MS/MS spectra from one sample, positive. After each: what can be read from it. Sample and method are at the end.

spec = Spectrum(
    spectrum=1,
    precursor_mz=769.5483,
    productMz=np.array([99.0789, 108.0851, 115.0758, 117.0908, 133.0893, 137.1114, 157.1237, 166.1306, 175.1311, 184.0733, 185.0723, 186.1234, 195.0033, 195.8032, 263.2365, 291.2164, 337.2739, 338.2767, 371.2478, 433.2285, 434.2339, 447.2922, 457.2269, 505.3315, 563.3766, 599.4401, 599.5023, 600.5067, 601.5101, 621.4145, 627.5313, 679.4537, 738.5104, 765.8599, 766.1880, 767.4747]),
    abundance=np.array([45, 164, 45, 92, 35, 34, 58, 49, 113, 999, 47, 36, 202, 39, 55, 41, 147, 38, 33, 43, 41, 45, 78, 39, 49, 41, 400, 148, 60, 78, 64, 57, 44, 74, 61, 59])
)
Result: Probably PC 34:5, C42H74NO8P, as [M+NH4]+. (p = 0.71). Retention 623 s.
Peak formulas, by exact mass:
- 115.0758 = C6H11O2+
- 117.0908 = C6H13O2+
- 184.0733 = C5H15NO4P+
- 263.2365 = C18H31O+
- 291.2164 = C15H31O5+
- 337.2739 = C21H37O3+
- 599.4401 = C29H64N2O8P+
- 599.5023 = C39H67O4+

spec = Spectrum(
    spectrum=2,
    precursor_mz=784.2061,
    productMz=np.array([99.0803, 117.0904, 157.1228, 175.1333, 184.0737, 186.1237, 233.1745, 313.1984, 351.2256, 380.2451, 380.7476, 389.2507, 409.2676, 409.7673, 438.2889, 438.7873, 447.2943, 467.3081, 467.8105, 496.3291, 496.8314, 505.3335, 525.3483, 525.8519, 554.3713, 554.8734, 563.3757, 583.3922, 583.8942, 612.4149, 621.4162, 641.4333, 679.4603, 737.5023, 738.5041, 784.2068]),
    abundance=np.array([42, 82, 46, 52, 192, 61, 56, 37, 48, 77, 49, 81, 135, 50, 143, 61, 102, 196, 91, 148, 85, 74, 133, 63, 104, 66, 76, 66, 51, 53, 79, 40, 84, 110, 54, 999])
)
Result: By mass alone: 157.1228 C9H17O2+, 99.0803 C6H11O+. Retention 658 s.

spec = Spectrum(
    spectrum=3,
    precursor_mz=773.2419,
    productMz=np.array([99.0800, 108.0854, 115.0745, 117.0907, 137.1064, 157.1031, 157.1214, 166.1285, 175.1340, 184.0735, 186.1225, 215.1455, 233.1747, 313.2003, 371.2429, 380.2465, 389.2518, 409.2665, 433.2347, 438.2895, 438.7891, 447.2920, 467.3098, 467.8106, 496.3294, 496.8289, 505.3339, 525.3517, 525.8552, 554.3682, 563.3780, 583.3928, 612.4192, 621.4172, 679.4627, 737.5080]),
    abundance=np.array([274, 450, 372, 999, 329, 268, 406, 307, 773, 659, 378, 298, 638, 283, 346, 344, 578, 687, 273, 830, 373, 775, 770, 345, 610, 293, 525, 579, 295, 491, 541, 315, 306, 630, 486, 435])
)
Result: By mass alone: 117.0907 C6H13O2+, 99.0800 C6H11O+. Retention 646 s.

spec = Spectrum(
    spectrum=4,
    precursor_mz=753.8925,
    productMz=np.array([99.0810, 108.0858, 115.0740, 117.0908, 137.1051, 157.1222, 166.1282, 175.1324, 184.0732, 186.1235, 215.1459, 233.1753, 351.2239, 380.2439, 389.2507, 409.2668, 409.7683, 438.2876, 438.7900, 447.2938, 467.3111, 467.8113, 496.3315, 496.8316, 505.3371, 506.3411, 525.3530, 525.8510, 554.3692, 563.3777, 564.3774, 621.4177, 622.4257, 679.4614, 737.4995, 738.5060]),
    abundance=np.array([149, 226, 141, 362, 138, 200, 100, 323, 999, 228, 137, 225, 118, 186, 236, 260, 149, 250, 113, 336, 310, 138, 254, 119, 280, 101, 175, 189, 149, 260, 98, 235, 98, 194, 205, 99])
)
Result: By mass alone: 157.1222 C9H17O2+, 117.0908 C6H13O2+. Retention 610 s.

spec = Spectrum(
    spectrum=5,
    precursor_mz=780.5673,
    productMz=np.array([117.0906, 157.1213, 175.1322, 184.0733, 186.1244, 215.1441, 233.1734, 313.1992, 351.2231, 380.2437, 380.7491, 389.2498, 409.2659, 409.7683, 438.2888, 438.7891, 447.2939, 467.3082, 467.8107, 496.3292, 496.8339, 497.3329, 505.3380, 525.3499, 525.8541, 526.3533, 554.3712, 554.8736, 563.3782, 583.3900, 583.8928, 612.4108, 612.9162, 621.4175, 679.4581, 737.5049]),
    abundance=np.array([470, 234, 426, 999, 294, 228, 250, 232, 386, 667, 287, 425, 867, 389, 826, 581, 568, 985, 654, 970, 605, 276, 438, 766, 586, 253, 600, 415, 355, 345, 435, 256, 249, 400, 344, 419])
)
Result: By mass alone: 117.0906 C6H13O2+. Retention 655 s.

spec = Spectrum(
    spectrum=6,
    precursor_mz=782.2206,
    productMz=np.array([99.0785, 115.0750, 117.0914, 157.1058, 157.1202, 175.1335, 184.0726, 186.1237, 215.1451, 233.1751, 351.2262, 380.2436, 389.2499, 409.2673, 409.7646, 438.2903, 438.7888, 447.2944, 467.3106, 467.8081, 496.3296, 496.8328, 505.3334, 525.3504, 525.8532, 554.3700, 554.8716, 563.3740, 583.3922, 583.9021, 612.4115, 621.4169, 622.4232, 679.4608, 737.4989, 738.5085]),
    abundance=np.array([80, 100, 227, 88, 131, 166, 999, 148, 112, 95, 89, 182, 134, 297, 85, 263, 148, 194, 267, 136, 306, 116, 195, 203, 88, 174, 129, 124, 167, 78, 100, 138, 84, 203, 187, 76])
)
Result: By mass alone: 117.0914 C6H13O2+, 115.0750 C6H11O2+. Retention 649 s.

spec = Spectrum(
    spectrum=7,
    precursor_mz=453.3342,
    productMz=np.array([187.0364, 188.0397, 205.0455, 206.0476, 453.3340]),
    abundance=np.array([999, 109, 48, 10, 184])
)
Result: Ion formula probably C28H46NaO3+. (p = 0.58). Retention 636 s.
Peak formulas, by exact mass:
- 187.0364 = C9H8NaO3+
- 453.3340 = precursor
Candidates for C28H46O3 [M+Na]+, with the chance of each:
- Cc1c(O)cc2c(c1C=O)OC(C)(CCCC(C)CCCC(C)CCCC(C)C)CC2 (0.11)
- Cc1cc(O)c(C=O)c2c1OC(C)(CCCC(C)CCCC(C)CCCC(C)C)CC2 (0.10)
- CC(=O)c1c(O)ccc2c1OC(C)(CCCC(C)CCCC(C)CCCC(C)C)CC2 (0.06)
- CC(=O)c1cc2c(cc1O)OC(C)(CCCC(C)CCCC(C)CCCC(C)C)CC2 (0.04)
- not listed (0.69)

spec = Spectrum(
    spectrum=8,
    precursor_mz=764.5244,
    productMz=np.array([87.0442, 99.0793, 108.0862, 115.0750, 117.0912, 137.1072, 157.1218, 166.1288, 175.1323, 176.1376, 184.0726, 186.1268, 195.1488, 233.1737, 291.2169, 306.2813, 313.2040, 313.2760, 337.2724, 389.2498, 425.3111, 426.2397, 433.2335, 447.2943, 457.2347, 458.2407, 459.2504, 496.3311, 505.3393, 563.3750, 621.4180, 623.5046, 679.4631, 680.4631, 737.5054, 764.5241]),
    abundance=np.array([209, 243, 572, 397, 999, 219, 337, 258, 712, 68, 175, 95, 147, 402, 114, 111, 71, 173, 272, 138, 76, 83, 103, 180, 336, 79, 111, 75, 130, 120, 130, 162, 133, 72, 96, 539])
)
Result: Precursor loses C2H8NO4P to 623.5046. By mass alone: 157.1218 C9H17O2+, 137.1072 C8H13N2+, 117.0912 C6H13O2+, 115.0750 C6H11O2+, 87.0442 C4H7O2+. Retention 644 s.

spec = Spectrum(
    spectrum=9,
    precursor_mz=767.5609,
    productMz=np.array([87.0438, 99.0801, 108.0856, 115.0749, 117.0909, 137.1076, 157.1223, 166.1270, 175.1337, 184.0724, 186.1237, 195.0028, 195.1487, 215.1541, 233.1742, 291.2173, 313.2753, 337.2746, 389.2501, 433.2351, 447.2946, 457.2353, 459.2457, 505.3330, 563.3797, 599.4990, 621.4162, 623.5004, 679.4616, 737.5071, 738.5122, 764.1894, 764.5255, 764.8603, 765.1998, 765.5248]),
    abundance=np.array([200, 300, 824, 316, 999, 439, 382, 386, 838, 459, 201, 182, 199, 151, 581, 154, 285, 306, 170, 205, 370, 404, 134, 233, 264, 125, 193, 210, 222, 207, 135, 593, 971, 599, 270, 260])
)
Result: By mass alone: 157.1223 C9H17O2+, 137.1076 C8H13N2+, 117.0909 C6H13O2+, 115.0749 C6H11O2+, 99.0801 C6H11O+, 87.0438 C4H7O2+. Retention 642 s.

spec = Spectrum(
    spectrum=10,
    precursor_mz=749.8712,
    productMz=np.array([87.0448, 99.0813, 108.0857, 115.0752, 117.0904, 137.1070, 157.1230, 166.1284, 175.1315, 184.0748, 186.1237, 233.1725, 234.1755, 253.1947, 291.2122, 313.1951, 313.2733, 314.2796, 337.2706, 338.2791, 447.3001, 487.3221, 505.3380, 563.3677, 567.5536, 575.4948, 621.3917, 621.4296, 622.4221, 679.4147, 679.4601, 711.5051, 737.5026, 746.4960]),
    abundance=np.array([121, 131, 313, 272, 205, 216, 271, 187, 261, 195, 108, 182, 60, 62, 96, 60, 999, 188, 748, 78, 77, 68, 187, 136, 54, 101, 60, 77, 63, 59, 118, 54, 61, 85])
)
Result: By mass alone: 137.1070 C8H13N2+, 115.0752 C6H11O2+. Retention 640 s.

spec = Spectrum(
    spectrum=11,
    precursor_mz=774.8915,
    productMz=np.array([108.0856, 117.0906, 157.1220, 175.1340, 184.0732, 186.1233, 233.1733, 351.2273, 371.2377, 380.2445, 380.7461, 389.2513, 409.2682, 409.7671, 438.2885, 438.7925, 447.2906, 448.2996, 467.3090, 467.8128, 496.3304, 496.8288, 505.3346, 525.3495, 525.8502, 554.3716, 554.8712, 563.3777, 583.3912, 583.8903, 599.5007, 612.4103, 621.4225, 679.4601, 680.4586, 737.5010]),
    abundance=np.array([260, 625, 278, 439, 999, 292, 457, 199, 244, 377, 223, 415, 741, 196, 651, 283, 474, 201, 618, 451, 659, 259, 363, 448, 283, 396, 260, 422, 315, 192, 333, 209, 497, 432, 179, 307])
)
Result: By mass alone: 157.1220 C9H17O2+, 117.0906 C6H13O2+. Retention 640 s.

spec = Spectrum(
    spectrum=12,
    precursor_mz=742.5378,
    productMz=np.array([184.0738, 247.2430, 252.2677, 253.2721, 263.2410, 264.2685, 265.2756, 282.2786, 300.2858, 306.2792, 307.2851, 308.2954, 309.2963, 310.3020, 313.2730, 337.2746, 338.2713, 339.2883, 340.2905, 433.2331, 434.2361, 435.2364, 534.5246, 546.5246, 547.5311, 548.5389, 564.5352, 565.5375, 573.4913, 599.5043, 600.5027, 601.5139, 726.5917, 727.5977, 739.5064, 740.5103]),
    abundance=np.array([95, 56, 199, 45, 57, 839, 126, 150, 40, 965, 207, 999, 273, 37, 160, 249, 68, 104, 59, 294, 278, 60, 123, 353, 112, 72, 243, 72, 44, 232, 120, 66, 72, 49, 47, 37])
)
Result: Ion formula probably C41H77NO8P+. (p = 0.83). Retention 650 s.
Peak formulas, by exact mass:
- 184.0738 = C5H15NO4P+
- 252.2677 = C17H34N+
- 264.2685 = C18H34N+
- 282.2786 = C18H36NO+
- 306.2792 = C20H36NO+
- 308.2954 = C20H38NO+
- 313.2730 = C19H37O3+
- 337.2746 = C21H37O3+
- 339.2883 = C21H39O3+
- 433.2331 = C21H38O7P+
- 534.5246 = C35H68NO2+
- 546.5246 = C36H68NO2+
- 548.5389 = C36H70NO2+
- 564.5352 = C36H70NO3+
- 599.5043 = C39H67O4+

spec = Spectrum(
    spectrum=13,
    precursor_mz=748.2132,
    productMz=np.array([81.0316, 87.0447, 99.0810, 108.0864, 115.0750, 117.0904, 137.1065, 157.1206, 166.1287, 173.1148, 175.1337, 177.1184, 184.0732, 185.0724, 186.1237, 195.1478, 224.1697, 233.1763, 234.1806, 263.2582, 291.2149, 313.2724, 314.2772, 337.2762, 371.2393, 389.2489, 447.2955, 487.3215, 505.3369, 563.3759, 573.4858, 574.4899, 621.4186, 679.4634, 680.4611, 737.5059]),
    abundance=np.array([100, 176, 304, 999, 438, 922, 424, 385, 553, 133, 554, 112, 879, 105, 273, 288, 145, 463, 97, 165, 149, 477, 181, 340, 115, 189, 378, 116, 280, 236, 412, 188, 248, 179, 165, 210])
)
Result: By mass alone: 137.1065 C8H13N2+, 115.0750 C6H11O2+, 99.0810 C6H11O+. Retention 628 s.

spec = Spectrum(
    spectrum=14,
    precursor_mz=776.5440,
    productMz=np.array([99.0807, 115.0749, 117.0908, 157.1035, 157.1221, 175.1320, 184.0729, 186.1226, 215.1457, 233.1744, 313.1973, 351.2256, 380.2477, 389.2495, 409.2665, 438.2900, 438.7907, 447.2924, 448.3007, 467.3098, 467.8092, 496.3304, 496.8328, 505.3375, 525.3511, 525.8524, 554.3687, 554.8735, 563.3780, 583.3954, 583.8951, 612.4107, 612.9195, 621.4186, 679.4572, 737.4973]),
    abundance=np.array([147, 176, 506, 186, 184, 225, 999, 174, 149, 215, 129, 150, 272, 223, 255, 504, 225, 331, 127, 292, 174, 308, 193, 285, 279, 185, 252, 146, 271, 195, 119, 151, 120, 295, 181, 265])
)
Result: Ion formula probably C41H79NO10P+. Retention 638 s.

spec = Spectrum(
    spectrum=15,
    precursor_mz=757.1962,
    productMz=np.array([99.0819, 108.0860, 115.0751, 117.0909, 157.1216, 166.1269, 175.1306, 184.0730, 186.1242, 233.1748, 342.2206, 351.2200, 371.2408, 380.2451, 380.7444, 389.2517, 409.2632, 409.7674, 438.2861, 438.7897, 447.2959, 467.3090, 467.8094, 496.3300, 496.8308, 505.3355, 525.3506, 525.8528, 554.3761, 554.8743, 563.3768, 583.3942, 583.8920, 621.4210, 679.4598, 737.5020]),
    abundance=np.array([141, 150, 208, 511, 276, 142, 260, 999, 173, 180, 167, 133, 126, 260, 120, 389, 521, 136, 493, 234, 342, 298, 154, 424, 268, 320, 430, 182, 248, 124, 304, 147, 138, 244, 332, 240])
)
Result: By mass alone: 117.0909 C6H13O2+, 115.0751 C6H11O2+. Retention 631 s.

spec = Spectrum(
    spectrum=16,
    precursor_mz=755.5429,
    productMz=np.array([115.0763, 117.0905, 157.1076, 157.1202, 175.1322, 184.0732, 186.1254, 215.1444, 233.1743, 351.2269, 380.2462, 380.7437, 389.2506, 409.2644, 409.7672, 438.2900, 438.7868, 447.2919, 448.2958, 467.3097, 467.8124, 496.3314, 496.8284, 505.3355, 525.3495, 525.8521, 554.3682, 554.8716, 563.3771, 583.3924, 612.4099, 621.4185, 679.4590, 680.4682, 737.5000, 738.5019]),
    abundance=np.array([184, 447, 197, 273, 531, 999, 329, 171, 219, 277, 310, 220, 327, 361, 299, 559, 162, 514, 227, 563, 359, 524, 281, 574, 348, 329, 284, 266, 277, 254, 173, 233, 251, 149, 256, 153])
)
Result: By mass alone: 157.1076 C6H13N4O+. Retention 627 s.

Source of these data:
Source given for the study: food metagenome
Mass spectrometer: maXis
Preparation in this study: Ethanol extraction of food samples; C18 reversed-phase UHPLC on a Bruker maXis Impact, positive-mode LC-MS/MS.
Run details: extract: ethanol; method: C18 RP-UHPLC, positive mode, maXis Impact; material: chicken 16lbs healthy adult original zoo #50; food group: Other_meats_based_zoo
Project: GFOP - Food - Plate15 grain
